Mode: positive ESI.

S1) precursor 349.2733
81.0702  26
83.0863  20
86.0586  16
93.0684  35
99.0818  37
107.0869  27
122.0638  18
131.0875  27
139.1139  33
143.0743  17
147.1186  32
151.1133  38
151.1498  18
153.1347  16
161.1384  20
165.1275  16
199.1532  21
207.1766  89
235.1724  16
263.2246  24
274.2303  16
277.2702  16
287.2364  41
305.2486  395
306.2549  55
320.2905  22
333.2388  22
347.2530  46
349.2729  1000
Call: Ion formula probably C22H37O3+. This scan alone may not settle the call. Estimated probability 0.82. Retention 640 s.
Peak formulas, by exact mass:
349.2729 C22H37O3+ (precursor)
305.2486 C20H33O2+ (loss of C2H4O)
287.2364 C20H31O+ (loss of C2H6O2)
207.1766 C14H23O+
165.1275 C11H17O+
151.1498 C11H19+
151.1133 C10H15O+
147.1186 C11H15+
131.0875 C10H11+
107.0869 C8H11+
99.0818 C6H11O+
83.0863 C6H11+
81.0702 C6H9+

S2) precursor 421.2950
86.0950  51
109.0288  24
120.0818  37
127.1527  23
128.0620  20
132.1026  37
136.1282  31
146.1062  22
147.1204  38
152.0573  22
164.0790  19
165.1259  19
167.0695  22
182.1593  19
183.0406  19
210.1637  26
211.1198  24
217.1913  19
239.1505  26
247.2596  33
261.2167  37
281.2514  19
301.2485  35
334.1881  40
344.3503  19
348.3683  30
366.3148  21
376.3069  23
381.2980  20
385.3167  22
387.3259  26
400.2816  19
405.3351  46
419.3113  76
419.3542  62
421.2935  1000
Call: Losses from the precursor: HCl to 385.3167. Low-mass fragments fit 120.0818 C8H10N+. Possible markers: 120.0818 (phenylalanine immonium). Retention 643 s.

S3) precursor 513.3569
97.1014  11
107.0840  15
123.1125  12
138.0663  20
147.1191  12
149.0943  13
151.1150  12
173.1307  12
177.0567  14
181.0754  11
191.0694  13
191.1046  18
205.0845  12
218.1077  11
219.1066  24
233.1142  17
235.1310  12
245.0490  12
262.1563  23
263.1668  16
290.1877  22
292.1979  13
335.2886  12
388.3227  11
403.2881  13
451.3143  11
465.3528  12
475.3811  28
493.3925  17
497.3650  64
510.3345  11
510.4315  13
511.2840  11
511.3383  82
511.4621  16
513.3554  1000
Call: Ion formula probably C30H50NaO5+. Retention 644 s.

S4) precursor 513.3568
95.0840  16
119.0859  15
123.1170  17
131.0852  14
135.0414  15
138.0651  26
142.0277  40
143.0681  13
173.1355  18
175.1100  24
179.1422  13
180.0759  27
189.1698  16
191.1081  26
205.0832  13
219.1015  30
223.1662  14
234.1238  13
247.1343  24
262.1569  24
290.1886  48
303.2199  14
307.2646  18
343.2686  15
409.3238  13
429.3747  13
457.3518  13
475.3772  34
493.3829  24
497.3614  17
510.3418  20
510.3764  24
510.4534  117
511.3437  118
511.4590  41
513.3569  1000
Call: Ion formula probably C30H50NaO5+. This scan alone may not settle the call. Retention 646 s.

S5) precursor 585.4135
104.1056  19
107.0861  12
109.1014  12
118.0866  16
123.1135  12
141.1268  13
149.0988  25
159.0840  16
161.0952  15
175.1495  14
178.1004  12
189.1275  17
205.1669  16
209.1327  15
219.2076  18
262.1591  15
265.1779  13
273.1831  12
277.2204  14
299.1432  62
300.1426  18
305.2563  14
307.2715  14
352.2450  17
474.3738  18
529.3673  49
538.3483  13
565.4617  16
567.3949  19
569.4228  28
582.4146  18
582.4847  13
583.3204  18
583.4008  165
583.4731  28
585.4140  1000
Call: Low-mass fragments fit 118.0866 C5H12NO2+, 109.1014 C8H13+, 107.0861 C8H11+. Retention 646 s.

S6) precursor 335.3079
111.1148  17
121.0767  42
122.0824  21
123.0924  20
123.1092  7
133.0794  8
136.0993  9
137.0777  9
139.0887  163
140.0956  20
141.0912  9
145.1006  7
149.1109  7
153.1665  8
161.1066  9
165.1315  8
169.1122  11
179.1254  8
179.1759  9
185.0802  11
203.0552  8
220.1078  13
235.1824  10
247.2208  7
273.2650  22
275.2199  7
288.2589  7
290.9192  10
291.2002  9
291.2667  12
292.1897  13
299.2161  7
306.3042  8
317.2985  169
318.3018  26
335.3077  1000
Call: Ion formula probably C21H39N2O+. This scan alone may not settle the call. Estimated probability 0.74. Retention 647 s.
Peak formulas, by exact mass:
335.3077 C21H39N2O+ (precursor)
317.2985 C21H37N2+ (loss of H2O)
235.1824 C14H23N2O+
145.1006 C11H13+
123.0924 C7H11N2+
121.0767 C7H9N2+

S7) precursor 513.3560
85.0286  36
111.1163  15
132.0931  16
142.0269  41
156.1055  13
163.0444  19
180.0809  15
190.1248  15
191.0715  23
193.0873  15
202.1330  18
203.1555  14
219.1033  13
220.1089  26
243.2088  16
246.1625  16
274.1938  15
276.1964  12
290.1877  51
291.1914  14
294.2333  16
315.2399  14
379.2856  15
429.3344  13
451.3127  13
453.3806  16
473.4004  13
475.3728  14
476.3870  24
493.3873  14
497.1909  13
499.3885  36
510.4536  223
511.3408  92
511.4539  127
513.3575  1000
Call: Ion formula probably C30H50NaO5+. This scan alone may not settle the call. Retention 647 s.

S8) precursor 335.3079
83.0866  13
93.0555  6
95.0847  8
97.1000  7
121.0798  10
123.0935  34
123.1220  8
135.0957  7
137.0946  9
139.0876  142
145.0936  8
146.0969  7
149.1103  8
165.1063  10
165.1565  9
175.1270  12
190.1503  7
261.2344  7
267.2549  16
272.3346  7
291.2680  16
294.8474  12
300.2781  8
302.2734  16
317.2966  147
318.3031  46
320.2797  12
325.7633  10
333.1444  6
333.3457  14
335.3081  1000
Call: Ion formula probably C21H39N2O+. Estimated probability 0.75. Retention 649 s.
Peak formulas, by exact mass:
335.3081 C21H39N2O+ (precursor)
317.2966 C21H37N2+ (loss of H2O)
291.2680 C20H35O+ (loss of CH4N2)
261.2344 C17H29N2+ (loss of C4H10O)
146.0969 C10H12N+
139.0876 C7H11N2O+
123.0935 C7H11N2+
95.0847 C7H11+
83.0866 C6H11+

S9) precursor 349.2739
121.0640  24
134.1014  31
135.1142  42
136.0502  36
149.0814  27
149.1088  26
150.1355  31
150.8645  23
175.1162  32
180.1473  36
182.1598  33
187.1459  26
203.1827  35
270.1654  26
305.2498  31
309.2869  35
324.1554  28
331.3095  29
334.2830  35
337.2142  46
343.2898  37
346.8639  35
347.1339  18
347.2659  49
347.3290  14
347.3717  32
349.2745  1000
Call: Ion formula probably C22H37O3+. This scan alone may not settle the call. Retention 650 s.

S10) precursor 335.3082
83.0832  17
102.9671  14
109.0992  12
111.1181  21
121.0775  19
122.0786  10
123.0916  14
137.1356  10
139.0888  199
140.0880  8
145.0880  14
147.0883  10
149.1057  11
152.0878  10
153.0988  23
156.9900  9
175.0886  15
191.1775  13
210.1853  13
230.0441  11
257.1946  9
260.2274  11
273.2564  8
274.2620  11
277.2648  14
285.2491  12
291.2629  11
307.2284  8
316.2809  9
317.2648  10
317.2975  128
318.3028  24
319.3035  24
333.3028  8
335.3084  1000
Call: Ion formula probably C21H39N2O+. This scan alone may not settle the call. Retention 651 s.

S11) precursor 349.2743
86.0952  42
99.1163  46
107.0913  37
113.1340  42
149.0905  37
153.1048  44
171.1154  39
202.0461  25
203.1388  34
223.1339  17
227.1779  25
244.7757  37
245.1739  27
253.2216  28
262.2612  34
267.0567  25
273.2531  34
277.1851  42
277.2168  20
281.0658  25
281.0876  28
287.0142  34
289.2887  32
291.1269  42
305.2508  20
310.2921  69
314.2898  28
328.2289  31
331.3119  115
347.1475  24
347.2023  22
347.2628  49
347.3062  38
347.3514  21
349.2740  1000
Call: Low-mass fragments fit 113.1340 C8H17+, 99.1163 C7H15+. Retention 652 s.

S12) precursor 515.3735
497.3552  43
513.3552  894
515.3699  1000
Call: Ion formula probably C30H52NaO5+. This scan alone may not settle the call. Retention 653 s.

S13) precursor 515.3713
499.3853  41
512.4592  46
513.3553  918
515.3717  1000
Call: Ion formula probably C30H52NaO5+. This scan alone may not settle the call. Retention 654 s.

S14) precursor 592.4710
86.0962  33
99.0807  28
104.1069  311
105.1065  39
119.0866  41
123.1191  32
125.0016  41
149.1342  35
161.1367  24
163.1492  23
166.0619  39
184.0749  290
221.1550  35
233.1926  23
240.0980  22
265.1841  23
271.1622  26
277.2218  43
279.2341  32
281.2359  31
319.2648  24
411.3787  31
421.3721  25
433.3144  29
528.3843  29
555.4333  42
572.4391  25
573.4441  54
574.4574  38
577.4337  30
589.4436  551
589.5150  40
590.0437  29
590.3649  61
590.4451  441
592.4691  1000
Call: Ion formula probably C32H67NO6P+. Retention 654 s.

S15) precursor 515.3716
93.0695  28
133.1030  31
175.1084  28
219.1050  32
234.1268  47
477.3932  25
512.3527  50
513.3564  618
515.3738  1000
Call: Ion formula probably C30H52NaO5+. This scan alone may not settle the call. Retention 655 s.

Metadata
Organism or sample type: Mus musculus
MS platform: maXis
Preparation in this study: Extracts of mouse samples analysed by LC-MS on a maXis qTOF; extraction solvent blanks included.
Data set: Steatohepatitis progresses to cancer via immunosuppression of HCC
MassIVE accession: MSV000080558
